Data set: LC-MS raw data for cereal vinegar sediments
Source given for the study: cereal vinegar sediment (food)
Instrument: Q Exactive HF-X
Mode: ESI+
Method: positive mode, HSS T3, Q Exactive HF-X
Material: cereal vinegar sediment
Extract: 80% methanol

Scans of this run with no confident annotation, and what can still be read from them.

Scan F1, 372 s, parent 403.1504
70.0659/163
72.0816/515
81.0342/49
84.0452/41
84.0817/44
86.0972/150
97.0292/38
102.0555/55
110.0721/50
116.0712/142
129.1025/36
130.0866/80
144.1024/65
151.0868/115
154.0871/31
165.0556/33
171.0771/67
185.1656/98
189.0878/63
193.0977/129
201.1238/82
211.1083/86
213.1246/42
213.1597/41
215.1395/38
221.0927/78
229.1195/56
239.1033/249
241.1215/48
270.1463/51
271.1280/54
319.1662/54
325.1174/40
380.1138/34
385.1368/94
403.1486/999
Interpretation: Tentative formulas, best first: C20H23N2O7+ 0.57. If right, neutral C20H22N2O7, [M+H]+. If C20H23N2O7+: fragments: 319.1662 C17H23N2O4+, 239.1033 C11H15N2O4+, 229.1195 C10H17N2O4+, 221.0927 C11H13N2O3+, 213.1246 C10H17N2O3+, 211.1083 C10H15N2O3+, 201.1238 C9H17N2O3+, 193.0977 C10H13N2O2+, 189.0878 C7H13N2O4+, 171.0771 C7H11N2O3+, 165.0556 C9H9O3+, 154.0871 C8H12NO2+, 151.0868 C8H11N2O+, 144.1024 C7H14NO2+, 130.0866 C6H12NO2+, 129.1025 C6H13N2O+, 116.0712 C5H10NO2+, 102.0555 C4H8NO2+, 97.0292 C5H5O2+, 86.0972 C5H12N+, 84.0817 C5H10N+, 84.0452 C4H6NO+, 81.0342 C5H5O+, 72.0816 C4H10N+, 70.0659 C4H8N+.

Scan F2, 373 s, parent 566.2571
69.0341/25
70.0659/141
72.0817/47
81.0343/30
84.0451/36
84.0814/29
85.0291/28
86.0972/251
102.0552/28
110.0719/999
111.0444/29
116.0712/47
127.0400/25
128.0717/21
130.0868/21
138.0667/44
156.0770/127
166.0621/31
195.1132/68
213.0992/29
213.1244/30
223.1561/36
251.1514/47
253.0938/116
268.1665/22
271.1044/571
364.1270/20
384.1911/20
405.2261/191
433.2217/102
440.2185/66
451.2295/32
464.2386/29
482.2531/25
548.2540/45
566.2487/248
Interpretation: Fragments with one fitting formula: 156.0770 C6H10N3O2+, 110.0719 C5H8N3+, 86.0972 C5H12N+, 70.0659 C4H8N+.

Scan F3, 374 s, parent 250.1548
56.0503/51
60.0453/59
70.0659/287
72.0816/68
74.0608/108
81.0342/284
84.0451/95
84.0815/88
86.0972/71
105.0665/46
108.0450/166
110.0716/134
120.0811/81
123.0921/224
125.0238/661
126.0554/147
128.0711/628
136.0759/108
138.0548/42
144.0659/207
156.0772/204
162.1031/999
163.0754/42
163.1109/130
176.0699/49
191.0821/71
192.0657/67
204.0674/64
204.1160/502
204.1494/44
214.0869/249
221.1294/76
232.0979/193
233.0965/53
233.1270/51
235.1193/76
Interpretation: Fragments with one fitting formula: 162.1031 C9H12N3+, 156.0772 C6H10N3O2+, 136.0759 C8H10NO+, 128.0711 C6H10NO2+, 126.0554 C6H8NO2+, 123.0921 C7H11N2+, 120.0811 C8H10N+, 110.0716 C5H8N3+, 108.0450 C6H6NO+, 86.0972 C5H12N+, 84.0815 C5H10N+, 84.0451 C4H6NO+, 81.0342 C5H5O+, 74.0608 C3H8NO+, 72.0816 C4H10N+, 70.0659 C4H8N+.

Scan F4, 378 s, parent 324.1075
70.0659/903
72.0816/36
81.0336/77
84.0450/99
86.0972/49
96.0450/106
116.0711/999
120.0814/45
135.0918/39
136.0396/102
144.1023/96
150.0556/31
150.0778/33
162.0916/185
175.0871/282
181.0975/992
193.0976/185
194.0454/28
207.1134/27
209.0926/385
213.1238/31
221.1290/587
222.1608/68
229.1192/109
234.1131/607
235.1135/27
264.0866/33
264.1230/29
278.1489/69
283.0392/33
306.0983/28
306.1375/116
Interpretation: Fragments with one fitting formula: 162.0916 C10H12NO+, 144.1023 C7H14NO2+, 116.0711 C5H10NO2+, 96.0450 C5H6NO+, 84.0450 C4H6NO+, 81.0336 C5H5O+, 70.0659 C4H8N+.

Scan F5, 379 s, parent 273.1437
55.0551/46 <C4H7+>
70.0659/148 <C4H8N+>
72.0816/999 <C4H10N+>
81.0342/51 <C5H5O+>
84.0451/47 <C4H6NO+>
84.0815/86 <C5H10N+>
86.0608/44 <C4H8NO+>
86.0971/152 <C5H12N+>
97.0292/56 <C5H5O2+>
98.0609/64 <C5H8NO+>
110.0720/86
111.0446/49 <C6H7O2+>
115.0872/90 <C5H11N2O+>
116.0712/263 <C5H10NO2+>
118.0869/97 <C5H12NO2+>
128.0711/108 <C6H10NO2+>
128.1074/127 <C7H14NO+>
129.1026/126 <C6H13N2O+>
130.0503/39
130.0868/787 <C6H12NO2+>
132.1025/52 <C6H14NO2+>
144.1029/70 <C7H14NO2+>
150.0551/115 <C8H8NO2+>
154.0869/68 <C8H12NO2+>
155.0822/56 <C7H11N2O2+>
156.0776/49
157.0974/138 <C7H13N2O2+>
175.1082/278 <C7H15N2O3+ loss of C5H6O2>
194.0820/45 <C10H12NO3+ loss of C2H9NO2>
195.0849/186
227.1193/133
228.0663/126
255.0866/50
255.1130/125
255.1477/40
256.0974/49
Interpretation: Best ion formula, uncertain: C12H21N2O5+. Class: Carboxylic acids and derivatives.

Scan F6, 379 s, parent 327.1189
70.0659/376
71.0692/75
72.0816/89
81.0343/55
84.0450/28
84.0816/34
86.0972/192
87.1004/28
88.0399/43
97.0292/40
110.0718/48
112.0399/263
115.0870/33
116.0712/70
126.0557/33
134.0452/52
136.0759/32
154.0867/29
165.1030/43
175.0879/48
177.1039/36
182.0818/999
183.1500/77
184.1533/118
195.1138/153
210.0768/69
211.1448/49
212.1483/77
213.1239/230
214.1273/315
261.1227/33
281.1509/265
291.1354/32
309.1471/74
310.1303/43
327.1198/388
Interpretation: Fragments with one fitting formula: 116.0712 C5H10NO2+, 112.0399 C5H6NO2+, 86.0972 C5H12N+, 81.0343 C5H5O+, 72.0816 C4H10N+, 70.0659 C4H8N+.

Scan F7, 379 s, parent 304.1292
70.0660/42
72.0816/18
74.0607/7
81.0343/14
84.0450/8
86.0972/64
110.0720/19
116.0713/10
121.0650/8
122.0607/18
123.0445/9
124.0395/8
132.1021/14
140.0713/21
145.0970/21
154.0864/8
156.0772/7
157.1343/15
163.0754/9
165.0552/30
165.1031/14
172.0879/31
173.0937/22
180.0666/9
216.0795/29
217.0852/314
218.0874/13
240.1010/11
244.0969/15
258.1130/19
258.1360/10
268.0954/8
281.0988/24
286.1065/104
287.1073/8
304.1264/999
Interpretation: Fragments with one fitting formula: 172.0879 C10H10N3+, 140.0713 C7H10NO2+, 122.0607 C7H8NO+, 110.0720 C5H8N3+, 86.0972 C5H12N+, 72.0816 C4H10N+, 70.0660 C4H8N+.

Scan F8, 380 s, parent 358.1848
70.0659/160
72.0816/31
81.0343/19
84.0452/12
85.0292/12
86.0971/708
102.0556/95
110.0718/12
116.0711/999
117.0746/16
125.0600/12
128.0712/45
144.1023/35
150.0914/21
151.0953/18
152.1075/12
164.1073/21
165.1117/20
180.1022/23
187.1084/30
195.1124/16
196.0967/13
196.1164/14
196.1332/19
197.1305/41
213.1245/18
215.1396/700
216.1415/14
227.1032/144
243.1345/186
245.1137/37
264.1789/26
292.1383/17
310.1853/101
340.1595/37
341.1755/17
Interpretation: Fragments with one fitting formula: 116.0711 C5H10NO2+, 102.0556 C4H8NO2+, 86.0971 C5H12N+, 70.0659 C4H8N+.
